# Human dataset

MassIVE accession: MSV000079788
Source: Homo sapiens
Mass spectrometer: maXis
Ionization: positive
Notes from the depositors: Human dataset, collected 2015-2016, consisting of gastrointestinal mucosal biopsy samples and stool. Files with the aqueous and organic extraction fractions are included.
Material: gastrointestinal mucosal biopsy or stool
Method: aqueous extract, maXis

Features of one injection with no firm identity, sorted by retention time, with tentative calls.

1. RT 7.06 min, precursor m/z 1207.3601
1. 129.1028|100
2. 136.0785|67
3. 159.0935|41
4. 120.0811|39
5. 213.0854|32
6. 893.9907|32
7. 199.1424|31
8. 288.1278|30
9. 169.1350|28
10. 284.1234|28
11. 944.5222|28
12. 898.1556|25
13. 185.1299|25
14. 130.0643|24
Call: Small ions: 130.0643 C9H8N+, 129.1028 C6H13N2O+, 120.0811 C8H10N+. Commonly read as 130.0643 (indole methylene), 120.0811 (phenylalanine immonium), though other structures fit. Formula: undetermined. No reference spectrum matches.

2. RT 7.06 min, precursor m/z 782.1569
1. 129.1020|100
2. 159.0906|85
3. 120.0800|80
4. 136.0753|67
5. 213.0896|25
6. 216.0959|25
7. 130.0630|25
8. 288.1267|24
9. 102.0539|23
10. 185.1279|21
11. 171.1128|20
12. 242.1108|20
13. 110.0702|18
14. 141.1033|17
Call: Small ions: 120.0800 C8H10N+, 102.0539 C4H8NO2+. Commonly read as 120.0800 (phenylalanine immonium), though other structures fit. Formula: undetermined. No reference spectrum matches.

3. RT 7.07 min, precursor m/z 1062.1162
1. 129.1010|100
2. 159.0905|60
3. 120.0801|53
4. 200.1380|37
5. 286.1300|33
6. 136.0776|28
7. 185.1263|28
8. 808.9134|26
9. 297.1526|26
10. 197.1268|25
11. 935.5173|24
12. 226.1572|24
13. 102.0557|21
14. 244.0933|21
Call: Small ions: 120.0801 C8H10N+, 102.0557 C4H8NO2+. Commonly read as 120.0801 (phenylalanine immonium), though other structures fit. Formula: undetermined. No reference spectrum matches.

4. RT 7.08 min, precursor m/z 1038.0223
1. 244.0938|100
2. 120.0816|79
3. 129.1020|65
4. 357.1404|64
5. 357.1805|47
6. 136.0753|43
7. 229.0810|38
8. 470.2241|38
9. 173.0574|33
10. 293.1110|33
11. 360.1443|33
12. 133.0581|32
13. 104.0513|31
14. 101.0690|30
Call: Small ions: 120.0816 C8H10N+. Commonly read as 120.0816 (phenylalanine immonium), though other structures fit. Formula: undetermined. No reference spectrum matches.

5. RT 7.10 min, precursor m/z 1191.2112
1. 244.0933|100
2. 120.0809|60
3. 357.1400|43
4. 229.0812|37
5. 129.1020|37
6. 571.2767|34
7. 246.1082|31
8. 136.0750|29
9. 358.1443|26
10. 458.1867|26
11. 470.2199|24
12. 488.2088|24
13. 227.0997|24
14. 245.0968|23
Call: Small ions: 120.0809 C8H10N+. Commonly read as 120.0809 (phenylalanine immonium), though other structures fit. Formula: undetermined. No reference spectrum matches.

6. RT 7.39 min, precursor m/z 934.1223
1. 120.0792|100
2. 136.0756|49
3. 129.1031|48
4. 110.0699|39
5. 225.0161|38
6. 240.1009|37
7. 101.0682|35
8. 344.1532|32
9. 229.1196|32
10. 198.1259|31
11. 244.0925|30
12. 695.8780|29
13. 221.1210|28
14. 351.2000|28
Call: Small ions: 129.1031 C6H13N2O+. Formula: undetermined. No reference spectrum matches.

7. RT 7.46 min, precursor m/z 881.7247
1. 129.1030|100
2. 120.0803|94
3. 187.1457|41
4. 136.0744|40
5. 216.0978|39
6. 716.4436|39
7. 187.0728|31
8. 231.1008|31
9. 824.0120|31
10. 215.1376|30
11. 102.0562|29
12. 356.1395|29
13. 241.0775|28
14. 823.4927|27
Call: Small ions: 129.1030 C6H13N2O+, 120.0803 C8H10N+. Commonly read as 120.0803 (phenylalanine immonium), though other structures fit. Formula: undetermined. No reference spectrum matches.

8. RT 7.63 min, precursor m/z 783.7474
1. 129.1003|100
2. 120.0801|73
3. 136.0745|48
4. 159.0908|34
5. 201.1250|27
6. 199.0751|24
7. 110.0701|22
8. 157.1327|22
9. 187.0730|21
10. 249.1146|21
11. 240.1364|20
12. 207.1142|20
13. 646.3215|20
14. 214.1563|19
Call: Small ions: 159.0908 C10H11N2+, 120.0801 C8H10N+. Commonly read as 159.0908 (tryptophan immonium), 120.0801 (phenylalanine immonium), though other structures fit. Formula: undetermined. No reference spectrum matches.

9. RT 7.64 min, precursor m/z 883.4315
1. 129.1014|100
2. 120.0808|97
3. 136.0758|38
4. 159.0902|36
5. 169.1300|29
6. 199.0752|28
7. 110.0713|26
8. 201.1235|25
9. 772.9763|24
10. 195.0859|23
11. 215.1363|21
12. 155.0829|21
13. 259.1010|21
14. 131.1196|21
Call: Small ions: 136.0758 C8H10NO+, 120.0808 C8H10N+. Commonly read as 136.0758 (tyrosine immonium), 120.0808 (phenylalanine immonium), though other structures fit. Formula: undetermined. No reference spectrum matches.

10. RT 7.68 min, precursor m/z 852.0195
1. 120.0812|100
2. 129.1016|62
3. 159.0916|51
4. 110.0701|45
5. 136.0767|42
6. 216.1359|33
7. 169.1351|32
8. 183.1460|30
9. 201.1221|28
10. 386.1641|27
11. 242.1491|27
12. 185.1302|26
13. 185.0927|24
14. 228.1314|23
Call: Small ions: 120.0812 C8H10N+. Commonly read as 120.0812 (phenylalanine immonium), though other structures fit. Formula: undetermined. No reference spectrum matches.

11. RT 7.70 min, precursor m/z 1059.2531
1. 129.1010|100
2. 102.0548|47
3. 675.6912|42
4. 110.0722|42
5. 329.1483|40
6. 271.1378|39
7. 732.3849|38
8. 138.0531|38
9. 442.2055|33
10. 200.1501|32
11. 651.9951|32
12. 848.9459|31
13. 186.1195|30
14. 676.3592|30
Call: Small ions: 102.0548 C4H8NO2+. Formula: undetermined. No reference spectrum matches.

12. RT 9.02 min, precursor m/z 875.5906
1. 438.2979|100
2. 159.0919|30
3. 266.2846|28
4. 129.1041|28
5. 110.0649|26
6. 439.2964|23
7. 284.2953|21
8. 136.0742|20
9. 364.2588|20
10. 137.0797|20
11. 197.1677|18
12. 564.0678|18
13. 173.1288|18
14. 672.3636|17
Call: Ion formula probably C42H89N2O12P2+. This ion alone may not settle the call.
Annotated peaks: m/z 364.2588 C18H39NO4P+ | m/z 284.2953 C18H38NO+ | m/z 266.2846 C18H36N+ | m/z 173.1288 C8H17N2O2+ | m/z 137.0797 C5H13O4+

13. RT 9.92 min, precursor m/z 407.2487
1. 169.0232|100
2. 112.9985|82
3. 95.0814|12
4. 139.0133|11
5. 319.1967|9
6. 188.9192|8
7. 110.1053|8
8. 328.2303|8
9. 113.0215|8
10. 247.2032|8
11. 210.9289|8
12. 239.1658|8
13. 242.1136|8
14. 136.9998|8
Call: Small ions: 169.0232 C6H5N2O4+, 139.0133 C5H3N2O3+. Formula: undetermined. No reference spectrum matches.

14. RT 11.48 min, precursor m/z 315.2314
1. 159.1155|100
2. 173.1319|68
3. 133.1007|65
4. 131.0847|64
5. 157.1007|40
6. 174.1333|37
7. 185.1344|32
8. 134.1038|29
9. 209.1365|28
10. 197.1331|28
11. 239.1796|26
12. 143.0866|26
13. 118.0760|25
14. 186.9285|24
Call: C21H31O2+; most likely C21H30O2 as [M+H]+. No structure assigned. Some main peaks are unassigned, so the spectrum may be mixed.

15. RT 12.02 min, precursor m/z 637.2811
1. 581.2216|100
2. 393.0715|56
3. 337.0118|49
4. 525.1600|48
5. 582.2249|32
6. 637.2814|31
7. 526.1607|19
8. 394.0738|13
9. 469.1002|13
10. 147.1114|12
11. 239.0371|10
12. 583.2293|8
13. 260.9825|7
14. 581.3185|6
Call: Losses from the precursor: C4H8 to 581.2216. Candidate ion formulas, none certain: C30H38FN10O3S+, score 0.83. If right, neutral C30H37FN10O3S, [M+H]+. Assuming C30H38FN10O3S+: main product ions: 581.2216 C26H30FN10O3S+, 525.1600 C22H22FN10O3S+, 393.0715 C21H14FN2O3S+. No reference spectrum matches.

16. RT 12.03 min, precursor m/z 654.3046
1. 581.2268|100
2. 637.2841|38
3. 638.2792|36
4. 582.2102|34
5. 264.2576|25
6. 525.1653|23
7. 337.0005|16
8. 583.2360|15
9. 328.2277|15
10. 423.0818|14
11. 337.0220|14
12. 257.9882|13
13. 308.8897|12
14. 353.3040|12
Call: Formula: undetermined. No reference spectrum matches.

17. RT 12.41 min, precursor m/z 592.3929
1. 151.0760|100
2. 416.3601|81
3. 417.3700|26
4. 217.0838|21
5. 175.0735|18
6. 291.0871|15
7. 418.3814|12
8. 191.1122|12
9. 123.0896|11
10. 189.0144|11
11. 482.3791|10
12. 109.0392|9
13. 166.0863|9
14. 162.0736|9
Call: Losses from the precursor: C6H8O6 to 416.3601. Small ions: 151.0760 C9H11O2+, 109.0392 C5H5N2O+. Formula: undetermined. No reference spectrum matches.

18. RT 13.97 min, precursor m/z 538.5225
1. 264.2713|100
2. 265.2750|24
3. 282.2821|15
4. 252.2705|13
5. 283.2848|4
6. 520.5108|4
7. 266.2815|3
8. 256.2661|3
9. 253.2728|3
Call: Ion formula probably C34H68NO3+. This ion alone may not settle the call. Some main peaks are unassigned, so the spectrum may be mixed.

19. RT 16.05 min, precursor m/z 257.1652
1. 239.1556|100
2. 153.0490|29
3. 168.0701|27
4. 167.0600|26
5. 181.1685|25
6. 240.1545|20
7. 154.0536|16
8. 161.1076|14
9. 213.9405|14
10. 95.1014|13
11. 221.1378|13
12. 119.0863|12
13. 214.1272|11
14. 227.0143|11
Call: Losses from the precursor: H2O to 239.1556. Small ions: 119.0863 C9H11+. Candidate ion formulas, none certain: C14H26O2P+, score 0.16. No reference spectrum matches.
